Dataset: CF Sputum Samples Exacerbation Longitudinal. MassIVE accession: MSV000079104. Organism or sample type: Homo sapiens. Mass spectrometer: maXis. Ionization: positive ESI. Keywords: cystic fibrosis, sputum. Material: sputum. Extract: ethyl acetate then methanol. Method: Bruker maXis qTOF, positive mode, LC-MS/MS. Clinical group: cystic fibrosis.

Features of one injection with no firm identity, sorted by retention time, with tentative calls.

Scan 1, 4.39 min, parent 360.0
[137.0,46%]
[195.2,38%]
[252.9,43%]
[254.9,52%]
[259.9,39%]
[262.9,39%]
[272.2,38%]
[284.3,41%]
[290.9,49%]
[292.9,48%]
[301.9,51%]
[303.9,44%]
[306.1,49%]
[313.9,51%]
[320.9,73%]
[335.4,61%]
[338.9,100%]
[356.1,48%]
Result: Likely inorganic or metal-containing ion.

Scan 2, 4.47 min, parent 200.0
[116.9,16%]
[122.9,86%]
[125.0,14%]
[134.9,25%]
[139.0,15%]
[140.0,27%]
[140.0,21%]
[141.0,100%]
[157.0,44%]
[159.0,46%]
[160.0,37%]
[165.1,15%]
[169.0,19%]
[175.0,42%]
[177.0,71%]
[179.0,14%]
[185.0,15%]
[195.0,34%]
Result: Likely inorganic or metal-containing ion.

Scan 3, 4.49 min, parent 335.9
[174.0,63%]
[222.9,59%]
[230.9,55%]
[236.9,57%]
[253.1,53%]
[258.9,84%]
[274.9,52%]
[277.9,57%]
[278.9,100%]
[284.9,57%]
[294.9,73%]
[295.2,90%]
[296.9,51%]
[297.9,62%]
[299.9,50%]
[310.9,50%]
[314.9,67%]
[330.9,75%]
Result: Likely inorganic or metal-containing ion.

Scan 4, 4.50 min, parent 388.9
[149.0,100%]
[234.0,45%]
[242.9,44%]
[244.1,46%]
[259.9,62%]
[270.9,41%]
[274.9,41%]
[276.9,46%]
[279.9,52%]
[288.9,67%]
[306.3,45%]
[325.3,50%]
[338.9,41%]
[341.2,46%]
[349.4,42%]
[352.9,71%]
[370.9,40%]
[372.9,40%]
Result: Likely inorganic or metal-containing ion.

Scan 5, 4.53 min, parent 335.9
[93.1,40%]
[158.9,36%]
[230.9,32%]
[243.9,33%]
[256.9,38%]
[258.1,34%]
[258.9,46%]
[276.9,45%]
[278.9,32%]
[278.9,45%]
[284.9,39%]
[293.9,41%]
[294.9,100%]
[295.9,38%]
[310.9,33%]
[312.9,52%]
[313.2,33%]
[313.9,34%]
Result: Likely inorganic or metal-containing ion.

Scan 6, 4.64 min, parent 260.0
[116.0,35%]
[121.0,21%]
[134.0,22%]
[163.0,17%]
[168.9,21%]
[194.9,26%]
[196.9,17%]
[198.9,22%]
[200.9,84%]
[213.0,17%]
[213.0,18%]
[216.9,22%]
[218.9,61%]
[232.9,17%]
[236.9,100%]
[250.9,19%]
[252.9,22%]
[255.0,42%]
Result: Likely inorganic or metal-containing ion.

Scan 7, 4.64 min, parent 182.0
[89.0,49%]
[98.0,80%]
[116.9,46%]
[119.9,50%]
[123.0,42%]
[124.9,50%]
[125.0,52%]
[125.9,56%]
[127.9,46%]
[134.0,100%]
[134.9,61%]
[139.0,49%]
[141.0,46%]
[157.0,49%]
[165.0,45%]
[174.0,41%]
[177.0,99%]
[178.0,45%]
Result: Likely inorganic or metal-containing ion.

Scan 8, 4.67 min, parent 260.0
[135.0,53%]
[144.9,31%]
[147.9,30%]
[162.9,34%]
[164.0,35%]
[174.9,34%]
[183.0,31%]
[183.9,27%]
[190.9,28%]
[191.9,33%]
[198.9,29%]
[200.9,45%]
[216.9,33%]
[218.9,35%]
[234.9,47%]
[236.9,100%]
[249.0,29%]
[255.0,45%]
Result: Likely inorganic or metal-containing ion.

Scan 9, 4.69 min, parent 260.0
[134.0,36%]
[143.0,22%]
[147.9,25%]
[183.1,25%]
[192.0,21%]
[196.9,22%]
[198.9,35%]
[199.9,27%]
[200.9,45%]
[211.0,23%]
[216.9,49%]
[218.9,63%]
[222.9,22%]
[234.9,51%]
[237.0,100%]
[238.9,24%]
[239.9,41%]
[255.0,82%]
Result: Likely inorganic or metal-containing ion.

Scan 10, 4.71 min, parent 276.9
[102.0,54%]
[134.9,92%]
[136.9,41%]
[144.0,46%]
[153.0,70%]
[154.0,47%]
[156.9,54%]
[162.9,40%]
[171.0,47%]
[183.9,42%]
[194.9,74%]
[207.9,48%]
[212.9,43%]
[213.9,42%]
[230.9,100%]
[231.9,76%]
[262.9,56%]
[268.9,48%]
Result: Likely inorganic or metal-containing ion.

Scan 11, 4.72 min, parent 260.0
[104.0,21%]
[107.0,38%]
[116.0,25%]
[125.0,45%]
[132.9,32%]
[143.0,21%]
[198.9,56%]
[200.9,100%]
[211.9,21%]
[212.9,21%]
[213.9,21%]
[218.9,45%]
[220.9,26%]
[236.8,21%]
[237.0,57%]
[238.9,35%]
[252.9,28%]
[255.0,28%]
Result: Likely inorganic or metal-containing ion.

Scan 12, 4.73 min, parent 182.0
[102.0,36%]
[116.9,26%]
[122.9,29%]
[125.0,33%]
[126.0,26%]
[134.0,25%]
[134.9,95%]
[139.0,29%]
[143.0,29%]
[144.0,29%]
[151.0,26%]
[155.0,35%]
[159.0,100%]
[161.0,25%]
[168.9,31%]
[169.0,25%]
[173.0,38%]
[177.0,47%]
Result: Likely inorganic or metal-containing ion.

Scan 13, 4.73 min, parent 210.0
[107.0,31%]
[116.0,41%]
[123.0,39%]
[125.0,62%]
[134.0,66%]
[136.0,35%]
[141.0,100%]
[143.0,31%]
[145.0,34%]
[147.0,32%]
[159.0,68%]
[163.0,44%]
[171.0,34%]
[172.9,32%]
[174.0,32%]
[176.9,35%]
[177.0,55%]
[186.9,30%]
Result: Likely inorganic or metal-containing ion.

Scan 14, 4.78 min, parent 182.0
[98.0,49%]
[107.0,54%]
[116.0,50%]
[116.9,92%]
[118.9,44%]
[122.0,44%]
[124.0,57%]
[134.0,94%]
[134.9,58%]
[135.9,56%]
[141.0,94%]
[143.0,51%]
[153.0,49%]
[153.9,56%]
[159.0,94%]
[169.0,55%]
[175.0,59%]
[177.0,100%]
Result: Likely inorganic or metal-containing ion.

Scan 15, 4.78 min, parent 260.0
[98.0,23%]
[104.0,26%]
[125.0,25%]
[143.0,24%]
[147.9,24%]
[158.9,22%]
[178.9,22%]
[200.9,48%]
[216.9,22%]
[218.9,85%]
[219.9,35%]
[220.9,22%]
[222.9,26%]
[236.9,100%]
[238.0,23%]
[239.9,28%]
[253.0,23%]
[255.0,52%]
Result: Likely inorganic or metal-containing ion.
